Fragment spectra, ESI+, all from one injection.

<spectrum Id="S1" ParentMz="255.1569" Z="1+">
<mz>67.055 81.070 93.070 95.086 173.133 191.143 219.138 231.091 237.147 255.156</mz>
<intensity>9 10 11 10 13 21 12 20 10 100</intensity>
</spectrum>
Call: Mass differences fit H2O to 237.147. No confident formula. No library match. Retention time: 171 s.

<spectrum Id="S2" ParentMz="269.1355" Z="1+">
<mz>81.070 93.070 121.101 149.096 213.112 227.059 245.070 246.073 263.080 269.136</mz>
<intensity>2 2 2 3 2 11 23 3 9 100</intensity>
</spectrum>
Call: Composition C12H22NaO5+; not identified further. This ion alone may not settle the call. Retention time: 167 s.

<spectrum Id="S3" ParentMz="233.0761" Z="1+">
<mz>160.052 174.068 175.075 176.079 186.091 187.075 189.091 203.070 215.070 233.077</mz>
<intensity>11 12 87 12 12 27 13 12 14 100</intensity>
<ion>"" "" "C11H11O2+ loss of H3NaO2" "" "" "" "" "" "" "C11H14NaO4+ (precursor)"</ion>
</spectrum>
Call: Best ion formula, uncertain: C11H14NaO4+. This spectrum alone may not be enough to confirm it. (p = 0.59). Retention time: 168 s.

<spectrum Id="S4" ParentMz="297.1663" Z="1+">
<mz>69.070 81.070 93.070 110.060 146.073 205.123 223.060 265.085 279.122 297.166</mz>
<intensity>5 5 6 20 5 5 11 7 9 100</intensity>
<ion>"C5H9+" "C6H9+" "C7H9+" "" "" "C13H17O2+ loss of CH9NaO3" "" "" "" "C14H26NaO5+ (precursor)"</ion>
</spectrum>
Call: Best ion formula, uncertain: C14H26NaO5+. A better scan would help confirm this. (p = 0.70). Retention time: 158 s.

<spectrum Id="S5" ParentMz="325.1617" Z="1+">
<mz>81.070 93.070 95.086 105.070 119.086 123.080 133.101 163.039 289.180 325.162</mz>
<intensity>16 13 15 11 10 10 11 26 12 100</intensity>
<ion>"C6H9+" "C7H9+" "C7H11+" "C8H9+" "C9H11+" "C8H11O+" "" "C9H7O3+" "" "C15H26NaO6+ (precursor)"</ion>
</spectrum>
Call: Best ion formula, uncertain: C15H26NaO6+. A better scan would help confirm this. (p = 0.62). Retention time: 162 s.

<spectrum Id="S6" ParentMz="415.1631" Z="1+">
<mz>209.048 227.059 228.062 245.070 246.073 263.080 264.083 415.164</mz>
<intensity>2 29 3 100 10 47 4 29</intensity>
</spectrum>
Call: Formula candidates: C16H33O8P2+ (score 0.09, explains 100%); C17H27N4O6S+ (score 0.08, explains 100%). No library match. Retention time: 167 s.

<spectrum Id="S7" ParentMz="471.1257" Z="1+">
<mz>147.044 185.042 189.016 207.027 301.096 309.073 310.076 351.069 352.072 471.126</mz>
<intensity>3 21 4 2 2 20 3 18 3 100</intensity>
<ion>"C9H7O2+" "C6H10NaO5+" "C8H6NaO4+" "C8H8NaO5+" "" "C16H14NaO5+" "" "" "" "C22H24NaO10+ (precursor)"</ion>
</spectrum>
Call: Tentatively Sakuranin, COc1cc2c(c(OC3OC(CO)C(O)C(O)C3O)c1)C(=O)CC(c1ccc(O)cc1)O2 or a related isomer (C22H24O10, [M+Na]+). Class: Flavonoids. (p = 0.54). Retention time: 171 s.
Chance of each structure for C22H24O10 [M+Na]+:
Sakuranin, COc1cc2c(c(OC3OC(CO)C(O)C(O)C3O)c1)C(=O)CC(c1ccc(O)cc1)O2 (0.54)
COc1cc(OC2OC(CO)C(O)C(O)C2O)cc(O)c1C(=O)C=Cc1ccc(O)cc1 (0.04)
Puddumin A, COc1cc(OC2OC(CO)C(O)C(O)C2O)cc2c1C(=O)CC(c1ccc(O)cc1)O2 (0.04)
COc1cc(O)c(C(=O)C=Cc2ccc(O)cc2)c(OC2OC(CO)C(O)C(O)C2O)c1 (0.04)
not listed (0.34)

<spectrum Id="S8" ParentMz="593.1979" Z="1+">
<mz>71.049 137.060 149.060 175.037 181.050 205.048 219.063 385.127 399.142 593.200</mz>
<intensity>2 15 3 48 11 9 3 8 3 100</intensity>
<ion>"C4H7O+" "C8H9O2+" "C9H9O2+" "C8H8NaO3+" "C9H9O4+" "C9H10NaO4+" "" "" "" "C30H34NaO11+ (precursor)"</ion>
</spectrum>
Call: Best ion formula, uncertain: C30H34NaO11+. (p = 0.58). Retention time: 170 s.

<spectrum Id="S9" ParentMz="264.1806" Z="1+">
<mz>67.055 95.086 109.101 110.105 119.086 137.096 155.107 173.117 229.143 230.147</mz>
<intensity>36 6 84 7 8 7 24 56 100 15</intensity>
<ion>"C5H7+" "C7H11+" "C8H13+" "" "C9H11+" "C9H13O+" "C9H15O2+" "C9H17O3+ loss of C3H9NO2" "C12H21O4+ loss of H2O + NH3" ""</ion>
</spectrum>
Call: Best ion formula, uncertain: C12H26NO5+. This ion alone may not settle the call. (p = 0.60). Retention time: 168 s.

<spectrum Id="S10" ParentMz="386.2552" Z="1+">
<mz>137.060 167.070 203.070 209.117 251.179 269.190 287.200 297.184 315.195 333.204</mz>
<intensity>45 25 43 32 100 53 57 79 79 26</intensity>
<ion>"C8H9O2+" "C9H11O3+" "C12H11O3+" "C12H17O3+" "C19H23+" "C19H25O+" "C19H27O2+ loss of CH9NO4" "C20H25O2+ loss of H11NO4" "C20H27O3+ loss of H9NO3" "C20H29O4+ loss of 2 H2O + NH3"</ion>
</spectrum>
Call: Ion C20H36NO6+, likely [M+NH4]+ of C20H32O6; structure open. A better scan would help confirm this. (p = 0.71). Retention time: 174 s.

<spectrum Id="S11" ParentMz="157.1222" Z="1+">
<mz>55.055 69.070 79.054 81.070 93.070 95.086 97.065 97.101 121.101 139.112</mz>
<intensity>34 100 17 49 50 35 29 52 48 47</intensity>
<ion>"C4H7+" "C5H9+ loss of C4H8O2" "C6H7+ loss of C3H10O2" "C6H9+ loss of C3H8O2" "C7H9+ loss of C2H8O2" "C7H11+ loss of C2H6O2" "C6H9O+ loss of C3H8O" "C7H13+ loss of C2H4O2" "" "C9H15O+ loss of H2O"</ion>
</spectrum>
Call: Tentatively Delta-nonalactone, CCCCC1CCCC(=O)O1 or a related isomer (C9H16O2, [M+H]+). Class: Lactones. (p = 0.50). Retention time: 172 s.
Chance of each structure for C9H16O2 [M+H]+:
Delta-nonalactone, CCCCC1CCCC(=O)O1 (0.19)
-Nonanolactone, CCCCCC1CCC(=O)O1 (0.14)
3-Methyl-4-octanolide, CCCCC1OC(=O)CC1C (0.05)
4-Hydroxynonenal, CCCCCC(O)C=CC=O (0.03)
not listed (0.59)

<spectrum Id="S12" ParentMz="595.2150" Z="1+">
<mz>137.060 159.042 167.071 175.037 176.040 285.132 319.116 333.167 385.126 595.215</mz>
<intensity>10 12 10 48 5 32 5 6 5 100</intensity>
<ion>"C8H9O2+" "C8H8NaO2+" "C9H11O3+" "C8H8NaO3+" "" "" "" "C17H26NaO5+" "" "C30H36NaO11+ (precursor)"</ion>
</spectrum>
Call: Ion C30H36NaO11+, likely [M+Na]+ of C30H36O11; structure open. A better scan would help confirm this. (p = 0.89). Retention time: 159 s.
Chance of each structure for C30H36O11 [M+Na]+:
COc1cc(C(O)C(CO)Oc2ccc(C(O)C(CO)Oc3ccc(C=CCO)cc3OC)cc2OC)ccc1O (in silico) (0.10)
COc1cc(C(O)C(CO)Oc2c(OC)cc(C3Oc4c(O)cc(CCCO)cc4C3CO)cc2OC)ccc1O (in silico) (0.05)
COc1cc(C(O)C(CO)Oc2ccc(C3OC(c4ccc(O)c(OC)c4)C(CO)C3CO)cc2OC)ccc1O (0.03)
not listed (0.82)

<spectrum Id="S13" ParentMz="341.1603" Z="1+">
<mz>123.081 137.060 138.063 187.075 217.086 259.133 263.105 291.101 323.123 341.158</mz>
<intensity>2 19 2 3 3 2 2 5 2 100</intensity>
<ion>"C8H11O+" "C8H9O2+" "" "C12H11O2+" "" "C16H19O3+ loss of CH6O4" "" "" "" "C17H25O7+ (precursor)"</ion>
</spectrum>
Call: Best ion formula, uncertain: C17H25O7+. This ion alone may not settle the call. (p = 0.57). Retention time: 164 s.

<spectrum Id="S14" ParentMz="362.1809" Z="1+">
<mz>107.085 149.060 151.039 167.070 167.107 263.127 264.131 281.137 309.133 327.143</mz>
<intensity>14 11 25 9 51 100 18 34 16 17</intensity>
<ion>"C8H11+" "C9H9O2+" "C8H7O3+" "C9H11O3+" "C10H15O2+" "C15H19O4+ loss of CH9NO4" "" "C15H21O5+ loss of CH7NO3" "C16H21O6+ loss of 2 H2O + NH3" "C16H23O7+ loss of H2O + NH3"</ion>
</spectrum>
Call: Ion C16H28NO8+, likely [M+NH4]+ of C16H24O8; structure open. (p = 0.80). Retention time: 161 s.

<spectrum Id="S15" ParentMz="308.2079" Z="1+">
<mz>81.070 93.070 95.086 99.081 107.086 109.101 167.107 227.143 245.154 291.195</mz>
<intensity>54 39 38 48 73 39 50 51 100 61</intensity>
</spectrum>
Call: Fragments with one fitting formula: 109.101 C8H13+, 107.086 C8H11+, 95.086 C7H11+, 93.070 C7H9+, 81.070 C6H9+. No confident formula. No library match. Retention time: 161 s.

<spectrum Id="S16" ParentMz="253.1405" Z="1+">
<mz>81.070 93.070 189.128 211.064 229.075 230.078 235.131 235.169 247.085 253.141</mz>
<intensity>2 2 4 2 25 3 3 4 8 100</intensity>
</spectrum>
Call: Best ion formula, uncertain: C12H22NaO4+. This spectrum alone may not be enough to confirm it. Retention time: 175 s.

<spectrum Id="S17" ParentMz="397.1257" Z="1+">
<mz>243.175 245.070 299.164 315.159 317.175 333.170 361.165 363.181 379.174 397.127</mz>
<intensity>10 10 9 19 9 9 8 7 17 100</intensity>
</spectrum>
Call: Ion C20H22NaO7+, likely [M+Na]+ of C20H22O7; structure open. Retention time: 166 s.

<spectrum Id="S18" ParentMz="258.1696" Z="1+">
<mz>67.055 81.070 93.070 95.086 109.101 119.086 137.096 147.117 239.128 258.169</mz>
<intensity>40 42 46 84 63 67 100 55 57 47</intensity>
<ion>"C5H7+" "C6H9+" "C7H9+" "C7H11+" "C8H13+" "C9H11+" "C9H13O+" "C11H15+" "" "C13H24NO4+ (precursor)"</ion>
</spectrum>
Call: Ion C13H24NO4+, likely [M+NH4]+ of C13H20O4; structure open. (p = 0.85). Retention time: 174 s.

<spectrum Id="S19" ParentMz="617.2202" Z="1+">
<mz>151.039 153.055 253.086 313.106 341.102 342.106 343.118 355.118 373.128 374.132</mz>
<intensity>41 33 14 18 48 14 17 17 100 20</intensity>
<ion>"C8H7O3+" "C8H9O3+" "C16H13O3+" "C18H17O5+" "C19H17O6+" "" "C19H19O6+" "C20H19O6+" "C20H21O7+" ""</ion>
</spectrum>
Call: Ion C31H37O13+, likely [M+H]+ of C31H36O13; structure open. (p = 0.86). Retention time: 168 s.

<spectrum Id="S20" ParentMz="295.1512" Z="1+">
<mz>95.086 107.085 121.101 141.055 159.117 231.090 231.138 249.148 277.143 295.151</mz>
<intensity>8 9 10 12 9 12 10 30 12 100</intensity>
<ion>"C7H11+" "C8H11+" "" "C7H9O3+" "C12H15+" "" "" "C13H22NaO3+ loss of CH2O2" "C14H22NaO4+ loss of H2O" "C14H24NaO5+ (precursor)"</ion>
</spectrum>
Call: Best ion formula, uncertain: C14H24NaO5+. This ion alone may not settle the call. (p = 0.74). Retention time: 169 s.

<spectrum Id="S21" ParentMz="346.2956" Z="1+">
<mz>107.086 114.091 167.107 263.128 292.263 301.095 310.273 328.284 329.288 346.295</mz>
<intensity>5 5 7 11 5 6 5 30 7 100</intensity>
<ion>"C8H11+" "C6H12NO+" "C10H15O2+" "" "C19H34NO+ loss of 3 H2O" "" "C19H36NO2+ loss of 2 H2O" "C19H38NO3+ loss of H2O" "" "C19H40NO4+ (precursor)"</ion>
</spectrum>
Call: Best ion formula, uncertain: C19H40NO4+. (p = 0.57). Retention time: 160 s.

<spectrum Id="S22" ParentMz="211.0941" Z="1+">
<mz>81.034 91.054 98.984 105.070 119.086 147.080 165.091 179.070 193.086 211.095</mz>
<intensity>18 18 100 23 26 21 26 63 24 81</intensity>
<ion>"C5H5O+" "C7H7+" "" "C8H9+" "C9H11+ loss of H5NaO4" "" "" "" "" "C9H16NaO4+ (precursor)"</ion>
</spectrum>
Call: Ion C9H16NaO4+, likely [M+Na]+ of C9H16O4; structure open. (p = 0.80). Retention time: 167 s.

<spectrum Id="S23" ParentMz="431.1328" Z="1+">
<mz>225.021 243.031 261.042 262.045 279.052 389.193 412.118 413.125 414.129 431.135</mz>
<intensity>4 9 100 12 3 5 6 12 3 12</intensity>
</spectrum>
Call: Mass differences fit H2O to 413.125. No confident formula. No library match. Retention time: 166 s.

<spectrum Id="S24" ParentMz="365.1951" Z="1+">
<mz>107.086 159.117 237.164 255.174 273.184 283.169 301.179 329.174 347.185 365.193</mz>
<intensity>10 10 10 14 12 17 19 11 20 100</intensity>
<ion>"C8H11+" "C12H15+" "C18H21+" "C18H23O+" "C18H25O2+ loss of C2H4O4" "C19H23O2+ loss of CH6O4" "C19H25O3+ loss of CH2O2 + H2O" "C20H25O4+ loss of 2 H2O" "C20H27O5+ loss of H2O" "C20H29O6+ (precursor)"</ion>
</spectrum>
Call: Ion C20H29O6+, likely [M+H]+ of C20H28O6; structure open. (p = 0.84). Retention time: 169 s.

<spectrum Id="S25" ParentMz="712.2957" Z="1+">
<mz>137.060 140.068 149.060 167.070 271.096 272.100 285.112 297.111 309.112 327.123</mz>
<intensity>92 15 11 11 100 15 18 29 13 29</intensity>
<ion>"C8H9O2+" "" "C9H9O2+" "C9H11O3+" "C16H15O4+" "" "C17H17O4+" "C18H17O4+" "C19H17O4+" "C19H19O5+"</ion>
</spectrum>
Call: Ion C37H46NO13+, likely [M+NH4]+ of C37H42O13; structure open. (p = 0.80). Retention time: 169 s.

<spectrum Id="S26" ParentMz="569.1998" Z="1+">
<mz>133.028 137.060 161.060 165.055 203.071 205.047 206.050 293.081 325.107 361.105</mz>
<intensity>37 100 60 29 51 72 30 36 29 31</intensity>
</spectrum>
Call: Formula candidates: C23H38O14P+ (score 0.17, explains 100%). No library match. Retention time: 162 s.

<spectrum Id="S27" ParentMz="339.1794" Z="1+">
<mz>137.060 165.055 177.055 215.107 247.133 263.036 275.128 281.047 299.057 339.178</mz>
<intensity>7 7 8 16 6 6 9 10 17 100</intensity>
<ion>"C8H9O2+" "C9H9O3+" "C10H9O3+" "" "C15H19O3+ loss of C3H8O3" "" "C16H19O4+ loss of C2H8O2" "" "" "C18H27O6+ (precursor)"</ion>
</spectrum>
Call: Best ion formula, uncertain: C18H27O6+. (p = 0.51). Retention time: 170 s.

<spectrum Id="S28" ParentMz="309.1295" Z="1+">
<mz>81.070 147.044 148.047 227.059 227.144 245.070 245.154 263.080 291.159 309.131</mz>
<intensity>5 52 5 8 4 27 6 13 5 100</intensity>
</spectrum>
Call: Fragments with one fitting formula: 81.070 C6H9+. No confident formula. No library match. Retention time: 165 s.

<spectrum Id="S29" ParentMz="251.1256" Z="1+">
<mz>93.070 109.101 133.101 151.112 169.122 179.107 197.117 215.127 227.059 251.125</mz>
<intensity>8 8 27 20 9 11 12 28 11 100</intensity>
<ion>"C7H9+" "C8H13+" "" "C10H15O+" "C10H17O2+ loss of C2H3NaO2" "C11H15O2+ loss of CH5NaO2" "C11H17O3+ loss of CH3NaO" "C11H19O4+ loss of CHNa" "" "C12H20NaO4+ (precursor)"</ion>
</spectrum>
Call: Ion C12H20NaO4+, likely [M+Na]+ of C12H20O4; structure open. This ion alone may not settle the call. (p = 0.87). Retention time: 164 s.

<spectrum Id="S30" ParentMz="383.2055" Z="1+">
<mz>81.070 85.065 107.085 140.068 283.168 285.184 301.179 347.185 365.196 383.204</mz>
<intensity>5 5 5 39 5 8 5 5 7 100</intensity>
<ion>"C6H9+" "C5H9O+" "C8H11+" "" "C19H23O2+" "C19H25O2+ loss of CH6O5" "C19H25O3+ loss of CH6O4" "C20H27O5+ loss of 2 H2O" "C20H29O6+ loss of H2O" "C20H31O7+ (precursor)"</ion>
</spectrum>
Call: Best ion formula, uncertain: C20H31O7+. This ion alone may not settle the call. (p = 0.80). Retention time: 172 s.

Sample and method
Source: Mus musculus
MS platform: Q Exactive
Preparation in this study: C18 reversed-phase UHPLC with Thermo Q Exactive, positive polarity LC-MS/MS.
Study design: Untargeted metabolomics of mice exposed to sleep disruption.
Strain: C57BL/6N
Method: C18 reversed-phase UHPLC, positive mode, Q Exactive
Treatment: sleep disruption (group not specified)
Data set: ONR MouseStudy
